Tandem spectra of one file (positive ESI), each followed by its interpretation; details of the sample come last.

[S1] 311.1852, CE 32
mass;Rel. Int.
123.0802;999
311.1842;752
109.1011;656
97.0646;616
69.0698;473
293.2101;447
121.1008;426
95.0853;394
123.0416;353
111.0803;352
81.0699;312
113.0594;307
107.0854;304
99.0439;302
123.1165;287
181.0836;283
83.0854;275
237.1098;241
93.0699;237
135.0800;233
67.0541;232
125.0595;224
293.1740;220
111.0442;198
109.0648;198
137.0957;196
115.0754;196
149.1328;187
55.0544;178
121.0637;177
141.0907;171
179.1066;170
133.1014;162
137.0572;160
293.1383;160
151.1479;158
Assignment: Best ion formula, uncertain: C15H28NaO5+. The spectrum may be mixed. Retention time: 13.5 min.

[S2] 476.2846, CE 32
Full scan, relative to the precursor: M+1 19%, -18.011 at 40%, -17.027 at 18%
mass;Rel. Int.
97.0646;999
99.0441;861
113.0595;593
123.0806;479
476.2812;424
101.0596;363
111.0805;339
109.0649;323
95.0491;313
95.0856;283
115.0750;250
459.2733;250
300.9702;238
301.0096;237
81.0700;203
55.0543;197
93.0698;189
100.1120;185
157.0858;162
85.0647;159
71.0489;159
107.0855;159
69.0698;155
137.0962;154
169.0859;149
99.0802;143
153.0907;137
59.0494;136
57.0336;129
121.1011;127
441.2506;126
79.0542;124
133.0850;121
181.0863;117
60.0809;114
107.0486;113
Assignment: Best ion formula, uncertain: C23H42NO9+. Retention time: 13.5 min.

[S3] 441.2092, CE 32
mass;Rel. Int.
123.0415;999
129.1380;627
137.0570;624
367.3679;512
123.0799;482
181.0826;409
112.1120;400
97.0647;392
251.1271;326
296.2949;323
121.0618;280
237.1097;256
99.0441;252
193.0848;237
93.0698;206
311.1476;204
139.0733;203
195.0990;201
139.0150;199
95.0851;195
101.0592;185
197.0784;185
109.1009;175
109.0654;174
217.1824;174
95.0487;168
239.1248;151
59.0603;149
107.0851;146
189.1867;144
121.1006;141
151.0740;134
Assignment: C20H34NaO9+; most likely C20H34O9 as [M+Na]+. No structure assigned. Another ion of the same compound would help confirm this. The spectrum may be mixed. Retention time: 13.5 min.

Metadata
Organism: Mus musculus
MS platform: Thermo Q Exactive HF hybrid Orbitrap
Sample metadata: material: liver; medium: standard chow diet
Title: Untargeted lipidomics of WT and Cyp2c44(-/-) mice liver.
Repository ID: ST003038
